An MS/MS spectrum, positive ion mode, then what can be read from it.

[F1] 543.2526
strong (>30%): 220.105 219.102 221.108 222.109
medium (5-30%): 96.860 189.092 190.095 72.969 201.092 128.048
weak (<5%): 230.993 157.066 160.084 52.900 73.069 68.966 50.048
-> Candidate ion formulas, none certain: C29H39N2O6S+ 0.13.
